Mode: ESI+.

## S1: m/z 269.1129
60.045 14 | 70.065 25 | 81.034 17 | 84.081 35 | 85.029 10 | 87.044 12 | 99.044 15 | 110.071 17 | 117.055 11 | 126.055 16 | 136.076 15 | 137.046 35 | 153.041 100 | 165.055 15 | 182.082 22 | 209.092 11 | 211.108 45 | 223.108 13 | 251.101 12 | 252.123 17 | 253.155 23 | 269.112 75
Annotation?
Mass differences fit H2O to 251.101, CH2O2 to 223.108, C2H4O2 to 209.092. By mass alone: 137.046 C5H5N4O+, 136.076 C8H10NO+, 126.055 C6H8NO2+, 117.055 C5H9O3+, 110.071 C5H8N3+, 99.044 C5H7O2+, 87.044 C4H7O2+, 85.029 C4H5O2+, 84.081 C5H10N+, 81.034 C5H5O+, 70.065 C4H8N+, 60.045 C2H6NO+. Often a marker: 136.076 (tyrosine immonium), 110.071 (histidine immonium), 84.081 (lysine or pipecolate immonium); isomers are possible. RT 26 s.

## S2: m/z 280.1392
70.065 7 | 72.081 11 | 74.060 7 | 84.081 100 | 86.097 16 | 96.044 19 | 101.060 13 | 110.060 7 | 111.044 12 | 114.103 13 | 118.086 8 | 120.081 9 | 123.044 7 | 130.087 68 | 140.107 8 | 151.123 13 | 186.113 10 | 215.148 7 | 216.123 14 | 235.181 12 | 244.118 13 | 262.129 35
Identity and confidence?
Likely formula C11H21NO7 ([M+H]+, ion C11H22NO7+). Likely class: Carboxylic acids and derivatives. A better scan would help confirm this. Confidence 0.89. RT 27 s.
Ranked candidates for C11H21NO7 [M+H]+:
N-(1-Deoxy-1-fructosyl)valine, CC(C)C(NCC1(O)OC(CO)C(O)C1O)C(=O)O 0.09
CC(C)C(NCC(=O)C(O)C(O)C(O)CO)C(=O)O 0.06
N-(1-deoxy-fructopyranos-1-yl)-valine betaine, CC(C)C(NCC1(O)OCC(O)C(O)C1O)C(=O)O 0.04
none of these 0.81
Peak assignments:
m/z 70.065 C4H8N+
m/z 72.081 C4H10N+
m/z 74.060 C3H8NO+
m/z 84.081 C5H10N+ loss of C6H12O7
m/z 86.097 C5H12N+ loss of C6H10O7
m/z 96.044 C5H6NO+ loss of C6H16O6
m/z 101.060 C5H9O2+ loss of C6H13NO5
m/z 110.060 C6H8NO+ loss of C5H14O6
m/z 111.044 C6H7O2+ loss of C5H15NO5
m/z 118.086 C5H12NO2+ loss of C6H10O5
m/z 120.081 C8H10N+ loss of C3H12O7
m/z 123.044 C7H7O2+ loss of C4H15NO5
m/z 130.087 C6H12NO2+ loss of C5H10O5
m/z 140.107 C8H14NO+ loss of C3H8O6
m/z 186.113 C9H16NO3+ loss of C2H6O4
m/z 216.123 C10H18NO4+ loss of CH2O2 + H2O
m/z 244.118 C11H18NO5+ loss of 2 H2O
m/z 262.129 C11H20NO6+ loss of H2O

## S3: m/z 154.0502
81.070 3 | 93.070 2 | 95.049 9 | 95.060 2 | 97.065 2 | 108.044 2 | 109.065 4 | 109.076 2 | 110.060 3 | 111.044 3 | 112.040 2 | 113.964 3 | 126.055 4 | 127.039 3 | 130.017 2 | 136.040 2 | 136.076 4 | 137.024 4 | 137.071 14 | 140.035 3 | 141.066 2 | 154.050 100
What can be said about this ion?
Likely formula C7H7NO3 ([M+H]+, ion C7H8NO3+). RT 28 s.

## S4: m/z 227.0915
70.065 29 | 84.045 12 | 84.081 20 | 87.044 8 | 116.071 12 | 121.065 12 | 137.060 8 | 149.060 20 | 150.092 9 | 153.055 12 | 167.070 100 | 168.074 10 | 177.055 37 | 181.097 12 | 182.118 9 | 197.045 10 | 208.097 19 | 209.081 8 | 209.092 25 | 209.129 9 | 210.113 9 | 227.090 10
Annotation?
Mass differences fit C2H4O2 to 167.070. By mass alone: 153.055 C8H9O3+, 150.092 C9H12NO+, 137.060 C8H9O2+, 121.065 C8H9O+, 116.071 C5H10NO2+, 87.044 C4H7O2+, 84.081 C5H10N+, 84.045 C4H6NO+, 70.065 C4H8N+. Often a marker: 84.081 (lysine or pipecolate immonium), 70.065 (proline immonium); isomers are possible. RT 28 s.

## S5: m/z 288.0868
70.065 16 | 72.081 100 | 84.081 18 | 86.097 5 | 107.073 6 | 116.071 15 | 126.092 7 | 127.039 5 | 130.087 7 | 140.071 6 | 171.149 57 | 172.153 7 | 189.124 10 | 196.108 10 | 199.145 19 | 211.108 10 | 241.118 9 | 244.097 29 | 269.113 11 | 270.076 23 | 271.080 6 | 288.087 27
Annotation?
Composition C15H14NO5+; not identified further. A better scan would help confirm this. RT 28 s.

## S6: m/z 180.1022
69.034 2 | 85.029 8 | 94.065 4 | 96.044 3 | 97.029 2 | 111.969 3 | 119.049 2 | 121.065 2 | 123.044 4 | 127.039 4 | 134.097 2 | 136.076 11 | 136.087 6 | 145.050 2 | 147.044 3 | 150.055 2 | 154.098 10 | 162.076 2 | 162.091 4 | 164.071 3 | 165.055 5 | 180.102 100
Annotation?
Mass differences fit H2O to 162.091, CH2O2 to 134.097. By mass alone: 136.087 C7H10N3+, 136.076 C8H10NO+, 134.097 C9H12N+, 123.044 C7H7O2+, 121.065 C8H9O+, 97.029 C5H5O2+, 96.044 C5H6NO+, 94.065 C6H8N+, 85.029 C4H5O2+, 69.034 C4H5O+. Often a marker: 136.076 (tyrosine immonium); isomers are possible. RT 29 s.

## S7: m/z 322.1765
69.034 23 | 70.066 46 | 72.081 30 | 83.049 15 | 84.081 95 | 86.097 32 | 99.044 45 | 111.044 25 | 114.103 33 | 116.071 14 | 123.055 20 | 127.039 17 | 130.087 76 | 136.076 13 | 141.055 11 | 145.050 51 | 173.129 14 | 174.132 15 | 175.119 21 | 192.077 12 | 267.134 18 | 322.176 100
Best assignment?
Candidate ion formulas, none certain: C16H24N3O4+ 0.75. Top candidate: [M+H]+ of C16H23N3O4. If C16H24N3O4+: assigned ions: 267.134 C13H19N2O4+, 192.077 C9H10N3O2+, 173.129 C8H17N2O2+, 145.050 C6H9O4+, 141.055 C7H9O3+, 136.076 C8H10NO+, 130.087 C6H12NO2+, 127.039 C6H7O3+, 123.055 C6H7N2O+, 116.071 C5H10NO2+, 114.103 C5H12N3+, 111.044 C6H7O2+, 99.044 C5H7O2+, 86.097 C5H12N+, 84.081 C5H10N+, 83.049 C5H7O+, 72.081 C4H10N+, 70.066 C4H8N+, 69.034 C4H5O+. RT 29 s.

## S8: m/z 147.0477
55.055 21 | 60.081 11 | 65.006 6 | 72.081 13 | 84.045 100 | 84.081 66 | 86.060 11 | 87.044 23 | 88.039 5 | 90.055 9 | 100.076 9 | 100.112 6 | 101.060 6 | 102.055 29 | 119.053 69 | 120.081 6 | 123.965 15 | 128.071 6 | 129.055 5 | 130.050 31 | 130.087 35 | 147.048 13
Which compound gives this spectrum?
Mass differences fit CO to 119.053. By mass alone: 101.060 C5H9O2+, 87.044 C4H7O2+, 86.060 C4H8NO+, 84.045 C4H6NO+, 55.055 C4H7+. Often a marker: 84.045 (glutamate or glutamine fragment); isomers are possible. RT 30 s.

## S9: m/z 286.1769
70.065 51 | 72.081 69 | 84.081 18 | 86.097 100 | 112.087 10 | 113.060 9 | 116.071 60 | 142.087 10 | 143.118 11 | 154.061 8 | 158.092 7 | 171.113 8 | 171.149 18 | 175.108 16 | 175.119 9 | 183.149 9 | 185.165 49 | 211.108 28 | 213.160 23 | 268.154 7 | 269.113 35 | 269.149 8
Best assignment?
Likely formula C13H23N3O4 ([M+H]+, ion C13H24N3O4+). Likely class: Carboxylic acids and derivatives. Confidence 0.78. RT 31 s.
Ranked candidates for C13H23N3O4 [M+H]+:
CC(C)CC(N)C(=O)NCC(=O)N1CCCC1C(=O)O 0.15
Gly-Leu-Pro, CC(C)CC(NC(=O)CN)C(=O)N1CCCC1C(=O)O 0.10
Gly-Ile-Pro, CCC(C)C(NC(=O)CN)C(=O)N1CCCC1C(=O)O 0.07
Ile-Gly-Pro, CCC(C)C(N)C(=O)NCC(=O)N1CCCC1C(=O)O 0.06
none of these 0.62
Peak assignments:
m/z 70.065 C4H8N+
m/z 72.081 C4H10N+
m/z 84.081 C5H10N+
m/z 86.097 C5H12N+
m/z 112.087 C5H10N3+ loss of C8H14O4
m/z 113.060 C6H9O2+ loss of C7H15N3O2
m/z 116.071 C5H10NO2+ loss of C8H14N2O2
m/z 142.087 C7H12NO2+ loss of C6H12N2O2
m/z 143.118 C7H15N2O+ loss of C6H9NO3
m/z 154.061 C6H8N3O2+ loss of C7H16O2
m/z 158.092 C6H12N3O2+ loss of C7H12O2
m/z 171.113 C8H15N2O2+ loss of C5H9NO2
m/z 171.149 C9H19N2O+ loss of C4H5NO3
m/z 175.108 C7H15N2O3+ loss of C6H9NO
m/z 183.149 C10H19N2O+ loss of C3H5NO3
m/z 185.165 C10H21N2O+ loss of C3H3NO3
m/z 211.108 C10H15N2O3+ loss of C3H9NO
m/z 213.160 C11H21N2O2+ loss of C2H3NO2

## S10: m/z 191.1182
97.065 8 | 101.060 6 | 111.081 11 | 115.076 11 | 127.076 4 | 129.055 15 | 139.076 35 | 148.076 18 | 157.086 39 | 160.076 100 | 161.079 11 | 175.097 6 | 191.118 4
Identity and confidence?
[M+H]+ of C11H14N2O; best candidate, uncertain: N-Methylserotonin, CNCCc1c[nH]c2ccc(O)cc12. Likely class: Indoles and derivatives. Confidence 0.60. RT 32 s.
Ranked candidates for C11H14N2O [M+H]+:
N-Methylserotonin, CNCCc1c[nH]c2ccc(O)cc12 0.60
Norpsilocin, CNCCc1c[nH]c2cccc(O)c12 0.08
none of these 0.32
Peak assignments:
m/z 97.065 C6H9O+ loss of C5H6N2
m/z 111.081 C7H11O+ loss of C4H4N2
m/z 148.076 C9H10NO+ loss of C2H5N
m/z 160.076 C10H10NO+ loss of CH5N
m/z 191.118 C11H15N2O+ precursor

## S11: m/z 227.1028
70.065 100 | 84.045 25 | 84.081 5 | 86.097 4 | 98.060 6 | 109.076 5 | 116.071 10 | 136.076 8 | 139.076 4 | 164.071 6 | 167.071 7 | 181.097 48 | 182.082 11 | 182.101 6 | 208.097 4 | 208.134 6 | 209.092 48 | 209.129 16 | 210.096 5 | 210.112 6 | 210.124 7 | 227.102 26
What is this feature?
[M+H]+ of C10H14N2O4; probably Cyclo(Pro-Glu), O=C(O)CCC1NC(=O)C2CCCN2C1=O or a near isomer. Likely class: Carboxylic acids and derivatives. Confidence 0.73. RT 32 s.
Ranked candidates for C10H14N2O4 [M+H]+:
Cyclo(Pro-Glu), O=C(O)CCC1NC(=O)C2CCCN2C1=O 0.73
none of these 0.27
Peak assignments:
m/z 70.065 C4H8N+ loss of C6H7NO4
m/z 84.045 C4H6NO+ loss of C6H9NO3
m/z 84.081 C5H10N+ loss of C5H5NO4
m/z 86.097 C5H12N+ loss of C5H3NO4
m/z 98.060 C5H8NO+ loss of C5H7NO3
m/z 109.076 C6H9N2+ loss of C4H6O4
m/z 116.071 C5H10NO2+ loss of C5H5NO2
m/z 136.076 C8H10NO+ loss of C2H5NO3
m/z 164.071 C9H10NO2+ loss of CH5NO2
m/z 167.071 C9H11O3+ loss of CH4N2O
m/z 181.097 C9H13N2O2+ loss of CH2O2
m/z 182.082 C9H12NO3+ loss of CH3NO
m/z 209.092 C10H13N2O3+ loss of H2O
m/z 227.102 C10H15N2O4+ precursor

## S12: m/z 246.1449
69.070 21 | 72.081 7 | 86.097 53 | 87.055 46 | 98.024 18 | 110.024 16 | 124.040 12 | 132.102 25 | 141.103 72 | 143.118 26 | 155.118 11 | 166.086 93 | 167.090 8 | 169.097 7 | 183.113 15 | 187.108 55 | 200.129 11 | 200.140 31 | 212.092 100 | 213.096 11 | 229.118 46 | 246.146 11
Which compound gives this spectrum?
Likely formula C10H19N3O4 ([M+H]+, ion C10H20N3O4+). Likely class: Carboxylic acids and derivatives. Confidence 0.98. RT 33 s.
Ranked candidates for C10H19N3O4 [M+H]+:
Asparaginyl-Isoleucine, CCC(C)C(NC(=O)C(N)CC(N)=O)C(=O)O 0.18
Asn-Leu, CC(C)CC(NC(=O)C(N)CC(N)=O)C(=O)O 0.04
none of these 0.78
Peak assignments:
m/z 69.070 C5H9+ loss of C5H11N3O4
m/z 72.081 C4H10N+ loss of C6H10N2O4
m/z 86.097 C5H12N+ loss of C5H8N2O4
m/z 87.055 C3H7N2O+ loss of C7H13NO3
m/z 98.024 C4H4NO2+ loss of C6H16N2O2
m/z 110.024 C5H4NO2+ loss of C5H16N2O2
m/z 124.040 C6H6NO2+ loss of C4H14N2O2
m/z 132.102 C6H14NO2+ loss of C4H6N2O2
m/z 141.103 C7H13N2O+ loss of C3H7NO3
m/z 143.118 C7H15N2O+ loss of C3H5NO3
m/z 155.118 C8H15N2O+ loss of C2H5NO3
m/z 166.086 C9H12NO2+ loss of CH8N2O2
m/z 169.097 C8H13N2O2+ loss of C2H7NO2
m/z 183.113 C9H15N2O2+ loss of CH5NO2
m/z 187.108 C8H15N2O3+ loss of C2H5NO
m/z 200.140 C9H18N3O2+ loss of CH2O2
m/z 229.118 C10H17N2O4+ loss of NH3
m/z 246.146 C10H20N3O4+ precursor

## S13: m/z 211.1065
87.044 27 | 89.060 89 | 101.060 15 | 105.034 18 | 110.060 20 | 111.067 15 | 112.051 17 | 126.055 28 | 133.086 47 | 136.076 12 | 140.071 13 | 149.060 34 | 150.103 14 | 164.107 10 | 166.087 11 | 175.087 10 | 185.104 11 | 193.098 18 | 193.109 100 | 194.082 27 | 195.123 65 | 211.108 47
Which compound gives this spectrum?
By mass alone: 166.087 C9H12NO2+, 164.107 C10H14NO+, 150.103 C8H12N3+, 140.071 C7H10NO2+, 136.076 C8H10NO+, 133.086 C6H13O3+, 126.055 C6H8NO2+, 110.060 C6H8NO+, 101.060 C5H9O2+, 89.060 C4H9O2+, 87.044 C4H7O2+. Often a marker: 133.086 (polyethylene glycol unit), 89.060 (polyethylene glycol unit); isomers are possible. RT 36 s.

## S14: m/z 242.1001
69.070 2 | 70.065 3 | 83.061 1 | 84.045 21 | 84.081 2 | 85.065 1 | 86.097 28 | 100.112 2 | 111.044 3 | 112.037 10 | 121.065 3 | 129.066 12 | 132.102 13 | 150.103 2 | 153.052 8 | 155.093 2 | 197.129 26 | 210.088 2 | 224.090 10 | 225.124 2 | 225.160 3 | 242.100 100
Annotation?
[M+Na]+ of C9H17NO5; best candidate, uncertain: pantothenic acid, CC(C)(CO)C(O)C(=O)NCCC(=O)O. Confidence 0.60. RT 36 s.
Ranked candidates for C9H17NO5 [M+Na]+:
pantothenic acid, CC(C)(CO)C(O)C(=O)NCCC(=O)O 0.60
none of these 0.40
Peak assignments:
m/z 69.070 C5H9+ loss of C4H8NNaO5
m/z 70.065 C4H8N+ loss of C5H9NaO5
m/z 84.045 C4H6NO+ loss of C5H11NaO4
m/z 84.081 C5H10N+ loss of C4H7NaO5
m/z 85.065 C5H9O+ loss of C4H8NNaO4
m/z 86.097 C5H12N+ loss of C4H5NaO5
m/z 100.112 C6H14N+ loss of C3H3NaO5
m/z 111.044 C6H7O2+ loss of C3H10NNaO3
m/z 112.037 C3H7NNaO2+ loss of C6H10O3
m/z 121.065 C8H9O+ loss of CH8NNaO4
m/z 132.102 C6H14NO2+ loss of C3H3NaO3
m/z 153.052 C6H10NaO3+ loss of C3H7NO2
m/z 224.090 C9H15NNaO4+ loss of H2O
m/z 242.100 C9H17NNaO5+ precursor

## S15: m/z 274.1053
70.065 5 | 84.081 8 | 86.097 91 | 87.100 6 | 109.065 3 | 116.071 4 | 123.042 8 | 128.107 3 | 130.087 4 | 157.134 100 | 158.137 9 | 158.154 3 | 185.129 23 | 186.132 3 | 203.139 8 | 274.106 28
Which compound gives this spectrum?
Composition C13H17NNaO4+; not identified further. Another ion of the same compound would help confirm this. Much of the strong signal is not assigned to this ion. RT 37 s.

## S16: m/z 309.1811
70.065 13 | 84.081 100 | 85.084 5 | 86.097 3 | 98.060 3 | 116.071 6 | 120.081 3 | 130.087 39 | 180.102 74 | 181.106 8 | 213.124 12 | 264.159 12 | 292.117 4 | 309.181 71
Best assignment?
Tentative composition C16H25N2O4+. Confidence 0.68. RT 37 s.
Peak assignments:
m/z 70.065 C4H8N+
m/z 84.081 C5H10N+
m/z 116.071 C5H10NO2+ loss of C11H15NO2
m/z 130.087 C6H12NO2+ loss of C10H13NO2
m/z 180.102 C10H14NO2+ loss of C6H11NO2
m/z 213.124 C10H17N2O3+ loss of C6H8O
m/z 264.159 C15H22NO3+ loss of CH3NO
m/z 309.181 C16H25N2O4+ precursor

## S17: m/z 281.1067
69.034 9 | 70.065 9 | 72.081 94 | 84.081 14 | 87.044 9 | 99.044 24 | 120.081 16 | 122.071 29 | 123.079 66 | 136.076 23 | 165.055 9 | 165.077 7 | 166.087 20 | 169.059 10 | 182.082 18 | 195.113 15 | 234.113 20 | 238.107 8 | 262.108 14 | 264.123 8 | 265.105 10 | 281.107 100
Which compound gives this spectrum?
Tentative composition C12H17N4O2S+. Confidence 0.51. RT 38 s.
Ranked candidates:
Cc1ncc(Cn2c(C)c(CCO)sc2=O)c(N)n1 as [M+H]+ 0.19
Cc1ncc(C[n+]2csc(C(O)CO)c2C)c(N)n1 as [M]+ 0.04
Cc1ncc(C[n+]2csc(CC(O)O)c2C)c(N)n1 as [M]+ (in silico) 0.04
none of these 0.73
Peak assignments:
m/z 69.034 C4H5O+
m/z 70.065 C4H8N+
m/z 72.081 C4H10N+
m/z 84.081 C5H10N+ loss of C7H7N3O2S
m/z 87.044 C4H7O2+ loss of C8H10N4S
m/z 99.044 C5H7O2+ loss of C7H10N4S
m/z 120.081 C8H10N+ loss of C4H7N3O2S
m/z 122.071 C6H8N3+ loss of C6H9NO2S
m/z 123.079 C6H9N3+•
m/z 136.076 C8H10NO+ loss of C4H7N3OS
m/z 165.077 C7H9N4O+ loss of C5H8OS
m/z 166.087 C9H12NO2+ loss of C3H5N3S
m/z 195.113 C10H15N2O2+ loss of C2H2N2S
m/z 281.107 C12H17N4O2S+ precursor

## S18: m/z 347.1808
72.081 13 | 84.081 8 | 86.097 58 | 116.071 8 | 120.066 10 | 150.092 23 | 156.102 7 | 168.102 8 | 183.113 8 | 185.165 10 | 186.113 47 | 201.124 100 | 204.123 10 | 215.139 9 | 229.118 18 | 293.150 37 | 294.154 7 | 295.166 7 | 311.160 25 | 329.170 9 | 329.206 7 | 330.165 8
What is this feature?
Likely formula C15H26N2O7 ([M+H]+, ion C15H27N2O7+). Confidence 0.71. RT 38 s.
Peak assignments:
m/z 72.081 C4H10N+
m/z 84.081 C5H10N+
m/z 86.097 C5H12N+
m/z 116.071 C5H10NO2+
m/z 120.066 C4H10NO3+
m/z 150.092 C9H12NO+ loss of C6H15NO6
m/z 156.102 C8H14NO2+ loss of C7H13NO5
m/z 168.102 C9H14NO2+ loss of C6H13NO5
m/z 183.113 C9H15N2O2+ loss of C6H12O5
m/z 185.165 C10H21N2O+ loss of C5H6O6
m/z 186.113 C9H16NO3+ loss of C6H11NO4
m/z 201.124 C9H17N2O3+ loss of C6H10O4
m/z 204.123 C9H18NO4+ loss of C6H9NO3
m/z 215.139 C10H19N2O3+ loss of C5H8O4
m/z 229.118 C10H17N2O4+ loss of C5H10O3
m/z 293.150 C15H21N2O4+ loss of 3 H2O
m/z 311.160 C15H23N2O5+ loss of 2 H2O

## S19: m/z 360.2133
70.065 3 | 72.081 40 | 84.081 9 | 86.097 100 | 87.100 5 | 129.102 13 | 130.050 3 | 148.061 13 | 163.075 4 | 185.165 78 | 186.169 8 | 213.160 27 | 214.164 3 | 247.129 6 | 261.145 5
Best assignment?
[M+H]+ of C16H29N3O6; a weak lead is Ile-Val-Glu, CCC(C)C(N)C(=O)NC(C(=O)NC(CCC(=O)O)C(=O)O)C(C)C or something close to it. Likely class: Polypeptides. Confidence 0.51. RT 39 s.
Ranked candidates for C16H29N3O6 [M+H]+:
Leu-Val-Glu, CC(C)CC(N)C(=O)NC(C(=O)NC(CCC(=O)O)C(=O)O)C(C)C 0.18
Ile-Val-Glu, CCC(C)C(N)C(=O)NC(C(=O)NC(CCC(=O)O)C(=O)O)C(C)C 0.09
Val-Leu-Glu, CC(C)CC(NC(=O)C(N)C(C)C)C(=O)NC(CCC(=O)O)C(=O)O 0.04
none of these 0.69
Peak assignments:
m/z 72.081 C4H10N+
m/z 84.081 C5H10N+
m/z 86.097 C5H12N+
m/z 129.102 C6H13N2O+
m/z 148.061 C5H10NO4+
m/z 185.165 C10H21N2O+ loss of C6H9NO5
m/z 213.160 C11H21N2O2+ loss of C5H9NO4
m/z 247.129 C10H19N2O5+ loss of C6H11NO
m/z 261.145 C11H21N2O5+ loss of C5H9NO

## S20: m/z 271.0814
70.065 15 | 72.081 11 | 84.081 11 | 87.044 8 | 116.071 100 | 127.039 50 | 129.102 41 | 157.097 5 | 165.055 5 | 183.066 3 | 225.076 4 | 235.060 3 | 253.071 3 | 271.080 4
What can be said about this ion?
By mass alone: 127.039 C6H7O3+, 116.071 C5H10NO2+, 87.044 C4H7O2+, 84.081 C5H10N+, 70.065 C4H8N+. RT 40 s.

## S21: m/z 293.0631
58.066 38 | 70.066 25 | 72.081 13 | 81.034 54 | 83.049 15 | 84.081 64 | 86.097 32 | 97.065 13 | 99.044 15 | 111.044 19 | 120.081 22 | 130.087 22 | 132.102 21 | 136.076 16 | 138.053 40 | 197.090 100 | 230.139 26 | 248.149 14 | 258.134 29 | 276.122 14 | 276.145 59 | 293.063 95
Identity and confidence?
By mass alone: 132.102 C6H14NO2+, 130.087 C6H12NO2+, 111.044 C6H7O2+, 99.044 C5H7O2+, 97.065 C6H9O+, 86.097 C5H12N+, 84.081 C5H10N+, 83.049 C5H7O+, 81.034 C5H5O+, 72.081 C4H10N+, 70.066 C4H8N+, 58.066 C3H8N+. Often a marker: 86.097 (leucine or isoleucine immonium), 84.081 (lysine or pipecolate immonium), 70.066 (proline immonium); isomers are possible. RT 40 s.

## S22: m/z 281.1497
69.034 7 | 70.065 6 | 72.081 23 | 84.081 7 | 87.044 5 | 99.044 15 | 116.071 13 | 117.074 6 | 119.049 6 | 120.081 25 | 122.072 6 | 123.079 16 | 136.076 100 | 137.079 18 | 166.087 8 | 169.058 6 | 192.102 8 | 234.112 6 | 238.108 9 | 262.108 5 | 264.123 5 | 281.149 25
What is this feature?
Likely formula C14H20N2O4 ([M+H]+, ion C14H21N2O4+). Likely class: Carboxylic acids and derivatives. A better scan would help confirm this. Confidence 0.90. RT 40 s.
Ranked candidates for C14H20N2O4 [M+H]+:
Val-Tyr, CC(C)C(N)C(=O)NC(Cc1ccc(O)cc1)C(=O)O 0.13
Tyrosyl-Valine, CC(C)C(NC(=O)C(N)Cc1ccc(O)cc1)C(=O)O 0.06
none of these 0.81
Peak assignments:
m/z 69.034 C4H5O+
m/z 70.065 C4H8N+
m/z 72.081 C4H10N+
m/z 84.081 C5H10N+ loss of C9H11NO4
m/z 87.044 C4H7O2+ loss of C10H14N2O2
m/z 99.044 C5H7O2+ loss of C9H14N2O2
m/z 116.071 C5H10NO2+ loss of C9H11NO2
m/z 119.049 C8H7O+ loss of C6H14N2O3
m/z 120.081 C8H10N+ loss of C6H11NO4
m/z 136.076 C8H10NO+ loss of C6H11NO3
m/z 166.087 C9H12NO2+ loss of C5H9NO2
m/z 192.102 C11H14NO2+ loss of C3H7NO2
m/z 234.112 C13H16NO3+ loss of CH5NO
m/z 238.108 C12H16NO4+ loss of C2H5N
m/z 264.123 C14H18NO4+ loss of NH3
m/z 281.149 C14H21N2O4+ precursor

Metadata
Species: Homo sapiens
MS platform: Q Exactive
Study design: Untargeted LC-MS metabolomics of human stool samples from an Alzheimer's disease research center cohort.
Material: stool
Project: U19 Stanford ADRC Samples
MassIVE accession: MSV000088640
